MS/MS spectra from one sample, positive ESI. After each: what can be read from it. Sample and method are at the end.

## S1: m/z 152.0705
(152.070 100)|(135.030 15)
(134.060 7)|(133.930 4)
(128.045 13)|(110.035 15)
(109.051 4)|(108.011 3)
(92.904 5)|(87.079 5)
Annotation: Ion C8H10NO2+, likely [M+H]+ of C8H9NO2; structure open. Retention time: 0.4 min.

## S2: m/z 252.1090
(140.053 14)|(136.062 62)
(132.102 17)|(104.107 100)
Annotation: Composition C10H14N5O3+; not identified further. Retention time: 0.4 min.

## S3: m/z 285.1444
(285.144 100) = precursor|(270.121 18) = C12H18N2O5+•
(252.110 11) = C12H16N2O4+•|(239.139 7) = C12H19N2O3+ (CH2O2 lost)
(239.103 9) = C11H15N2O4+ (C2H6O lost)|(225.123 7) = C11H17N2O3+ (piece *N=C1CC(O)(CO)CC(NC=CC)=C1OC)
(224.116 6) = C11H16N2O3+•|(200.022 5)
(197.092 12) = C9H13N2O3+ (C4H8O2 lost)|(86.096 6) = C5H12N+
Annotation: [M+H]+ of C13H20N2O5, probably Palythene, CC=CNC1=C(OC)C(=NCC(=O)O)CC(O)(CO)C1. (p = 0.73). Retention time: 0.4 min.
Ranked candidates for C13H20N2O5 [M+H]+: Palythene, CC=CNC1=C(OC)C(=NCC(=O)O)CC(O)(CO)C1, p=0.73; none of these, p=0.27

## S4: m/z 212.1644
(212.164 100) = precursor|(203.012 25)
(194.117 2)|(166.063 3)
(109.076 2)|(98.096 4) = C6H12N+
(84.081 2) = C5H10N+|(70.065 1) = C4H8N+
(58.066 31) = C3H8N+
Annotation: Best ion formula, uncertain: C12H22NO2+. (p = 0.85). Retention time: 0.5 min.

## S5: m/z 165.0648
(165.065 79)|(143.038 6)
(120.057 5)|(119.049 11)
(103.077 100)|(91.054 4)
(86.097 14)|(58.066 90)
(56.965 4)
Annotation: By mass alone: 86.097 C5H12N+, 58.066 C3H8N+. No formula scored well. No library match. Retention time: 0.5 min.

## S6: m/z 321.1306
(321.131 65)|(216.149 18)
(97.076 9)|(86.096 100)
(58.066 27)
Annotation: By mass alone: 97.076 C5H9N2+, 86.096 C5H12N+, 58.066 C3H8N+. Commonly read as 86.096 (leucine or isoleucine immonium), though other structures fit. Formula candidates: C13H17N6O4+ (76% of fragment height). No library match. Retention time: 0.5 min.

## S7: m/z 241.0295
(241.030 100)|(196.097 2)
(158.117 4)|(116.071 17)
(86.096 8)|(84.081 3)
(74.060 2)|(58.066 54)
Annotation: No formula scored well. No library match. Retention time: 0.5 min.

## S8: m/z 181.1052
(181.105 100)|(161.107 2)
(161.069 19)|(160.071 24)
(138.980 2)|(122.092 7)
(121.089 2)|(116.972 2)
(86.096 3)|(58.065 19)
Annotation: Best ion formula, uncertain: C10H14NO2+. The selected precursor is its M+1 isotope peak. Retention time: 0.6 min.

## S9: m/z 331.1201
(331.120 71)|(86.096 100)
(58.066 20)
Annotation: By mass alone: 86.096 C5H12N+, 58.066 C3H8N+. Commonly read as 86.096 (leucine or isoleucine immonium), though other structures fit. Formula candidates: C18H20ClN2O2+ (90% of fragment height). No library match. Retention time: 0.6 min.

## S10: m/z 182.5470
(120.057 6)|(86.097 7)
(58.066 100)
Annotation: No formula scored well. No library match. Retention time: 0.6 min.

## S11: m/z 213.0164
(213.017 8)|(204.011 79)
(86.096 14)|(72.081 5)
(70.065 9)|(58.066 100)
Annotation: By mass alone: 58.066 C3H8N+. No formula scored well. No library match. Retention time: 0.6 min.

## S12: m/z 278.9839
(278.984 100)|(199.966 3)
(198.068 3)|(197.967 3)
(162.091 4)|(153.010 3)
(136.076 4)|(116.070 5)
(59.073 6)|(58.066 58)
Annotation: By mass alone: 58.066 C3H8N+. No formula scored well. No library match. Retention time: 0.6 min.

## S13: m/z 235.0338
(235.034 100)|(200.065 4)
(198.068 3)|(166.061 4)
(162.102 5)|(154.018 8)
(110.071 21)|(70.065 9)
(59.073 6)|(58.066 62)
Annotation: No formula scored well. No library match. Retention time: 0.6 min.

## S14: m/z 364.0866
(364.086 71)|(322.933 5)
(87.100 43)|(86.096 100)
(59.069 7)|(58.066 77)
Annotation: By mass alone: 86.096 C5H12N+, 58.066 C3H8N+. Commonly read as 86.096 (leucine or isoleucine immonium), though other structures fit. No formula scored well. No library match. Retention time: 0.6 min.

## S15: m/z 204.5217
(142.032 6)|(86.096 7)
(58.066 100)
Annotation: No formula scored well. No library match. Retention time: 0.6 min.

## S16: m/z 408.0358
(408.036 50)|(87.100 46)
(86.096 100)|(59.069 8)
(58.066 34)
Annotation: Ion C15H25Br2N2O+, likely [M+H]+ of C15H24Br2N2O; structure open. The selected precursor is its M+1 isotope peak. (p = 0.72). Retention time: 0.6 min.

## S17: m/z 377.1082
(377.108 44) = precursor|(86.096 100) = C5H12N+
(58.066 28) = C3H8N+
Annotation: Best ion formula, uncertain: C14H23KN2NaO6+. This ion alone may not settle the call. (p = 0.72). Retention time: 0.6 min.

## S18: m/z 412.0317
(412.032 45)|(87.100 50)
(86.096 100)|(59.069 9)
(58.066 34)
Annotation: By mass alone: 86.096 C5H12N+, 58.066 C3H8N+. Commonly read as 86.096 (leucine or isoleucine immonium), though other structures fit. No formula scored well. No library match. Retention time: 0.6 min.

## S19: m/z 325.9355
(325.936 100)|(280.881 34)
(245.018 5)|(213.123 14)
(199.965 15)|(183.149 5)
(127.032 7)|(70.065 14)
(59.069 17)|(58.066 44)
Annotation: By mass alone: 70.065 C4H8N+, 58.066 C3H8N+. Commonly read as 70.065 (proline immonium), though other structures fit. No formula scored well. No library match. Retention time: 0.6 min.

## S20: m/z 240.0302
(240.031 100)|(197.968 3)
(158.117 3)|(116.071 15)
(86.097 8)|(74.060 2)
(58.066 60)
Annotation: By mass alone: 58.066 C3H8N+. Formula candidates: C7H12Cl2N3O2+ (65% of fragment height). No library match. Retention time: 0.6 min.

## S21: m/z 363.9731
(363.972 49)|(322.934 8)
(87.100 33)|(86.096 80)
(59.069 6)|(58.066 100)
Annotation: By mass alone: 86.096 C5H12N+, 58.066 C3H8N+. Commonly read as 86.096 (leucine or isoleucine immonium), though other structures fit. No formula scored well. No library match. Retention time: 0.6 min.

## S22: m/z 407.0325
(407.033 32) = precursor|(86.096 100) = C5H12N+
(58.066 26) = C3H8N+
Annotation: Ion C15H25Br2N2O+, likely [M+H]+ of C15H24Br2N2O; structure open. Class: Benzene and substituted derivatives. (p = 0.80). Retention time: 0.6 min.
Ranked candidates for C15H24Br2N2O [M+H]+: Aplysamine-1, CN(C)CCCOc1c(Br)cc(CCN(C)C)cc1Br, p=0.46; CNCCCc1cc(Br)c(OCCCN(C)C)c(Br)c1 (in silico), p=0.03; none of these, p=0.51

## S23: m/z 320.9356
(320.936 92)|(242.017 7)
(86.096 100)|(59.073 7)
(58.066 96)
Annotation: By mass alone: 86.096 C5H12N+, 58.066 C3H8N+. Commonly read as 86.096 (leucine or isoleucine immonium), though other structures fit. No formula scored well. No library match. Retention time: 0.6 min.

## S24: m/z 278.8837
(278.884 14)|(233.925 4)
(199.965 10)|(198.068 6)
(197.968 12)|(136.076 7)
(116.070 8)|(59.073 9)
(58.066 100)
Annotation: By mass alone: 58.066 C3H8N+. No formula scored well. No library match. Retention time: 0.6 min.

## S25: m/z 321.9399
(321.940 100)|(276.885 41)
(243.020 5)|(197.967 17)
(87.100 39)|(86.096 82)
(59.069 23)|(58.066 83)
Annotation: By mass alone: 86.096 C5H12N+, 58.066 C3H8N+. Commonly read as 86.096 (leucine or isoleucine immonium), though other structures fit. No formula scored well. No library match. Retention time: 0.6 min.

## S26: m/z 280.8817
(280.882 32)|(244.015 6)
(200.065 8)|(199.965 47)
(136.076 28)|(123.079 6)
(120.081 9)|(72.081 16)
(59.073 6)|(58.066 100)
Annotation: By mass alone: 72.081 C4H10N+, 58.066 C3H8N+. No formula scored well. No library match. Retention time: 0.6 min.

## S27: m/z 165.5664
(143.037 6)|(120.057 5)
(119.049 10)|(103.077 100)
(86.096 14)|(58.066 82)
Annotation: No formula scored well. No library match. Retention time: 0.7 min.

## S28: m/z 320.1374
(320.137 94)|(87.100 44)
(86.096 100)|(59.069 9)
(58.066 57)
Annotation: By mass alone: 86.096 C5H12N+, 58.066 C3H8N+. Commonly read as 86.096 (leucine or isoleucine immonium), though other structures fit. No formula scored well. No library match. Retention time: 0.7 min.

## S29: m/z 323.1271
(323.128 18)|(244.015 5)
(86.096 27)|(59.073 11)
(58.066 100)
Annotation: Formula candidates: C12H23N2O6S+ (72% of fragment height). The first would be C12H22N2O6S as [M+H]+. Under C12H23N2O6S+: main product ions: 86.096 C5H12N+, 58.066 C3H8N+. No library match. Retention time: 0.7 min.

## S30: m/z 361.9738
(361.975 74) = precursor|(320.936 10) = C10H13Br2NO+•
(236.990 5)|(158.073 6)
(86.096 18) = C5H12N+|(58.066 100) = C3H8N+
Annotation: Ion C13H18Br2NO+, likely [M+H]+ of C13H17Br2NO; structure open. (p = 0.80). Retention time: 0.7 min.

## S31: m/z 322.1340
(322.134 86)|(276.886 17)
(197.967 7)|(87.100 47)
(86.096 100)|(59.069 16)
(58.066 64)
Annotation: By mass alone: 86.096 C5H12N+, 58.066 C3H8N+. Commonly read as 86.096 (leucine or isoleucine immonium), though other structures fit. No formula scored well. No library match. Retention time: 0.7 min.

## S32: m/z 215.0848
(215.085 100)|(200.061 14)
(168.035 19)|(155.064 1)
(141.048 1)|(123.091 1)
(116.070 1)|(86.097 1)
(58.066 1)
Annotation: Formula candidates: C9H15N2O2S+ (95% of fragment height). The first would be C9H14N2O2S as [M+H]+. Under C9H15N2O2S+: assigned ions: 155.064 C7H11N2S+, 141.048 C6H9N2S+, 123.091 C7H11N2+, 116.070 C5H10NO2+, 86.097 C5H12N+, 58.066 C3H8N+. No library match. Retention time: 0.7 min.

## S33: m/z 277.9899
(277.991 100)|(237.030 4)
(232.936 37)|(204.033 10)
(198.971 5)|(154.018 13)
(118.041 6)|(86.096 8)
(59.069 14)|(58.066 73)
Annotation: By mass alone: 58.066 C3H8N+. No formula scored well. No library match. Retention time: 0.7 min.

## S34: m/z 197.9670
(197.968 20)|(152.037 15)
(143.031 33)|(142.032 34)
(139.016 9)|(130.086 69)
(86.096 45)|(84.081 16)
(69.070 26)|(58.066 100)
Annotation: No formula scored well. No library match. Retention time: 0.7 min.

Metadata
Source given for the study: environmental samples
Instrument: Q Exactive
Preparation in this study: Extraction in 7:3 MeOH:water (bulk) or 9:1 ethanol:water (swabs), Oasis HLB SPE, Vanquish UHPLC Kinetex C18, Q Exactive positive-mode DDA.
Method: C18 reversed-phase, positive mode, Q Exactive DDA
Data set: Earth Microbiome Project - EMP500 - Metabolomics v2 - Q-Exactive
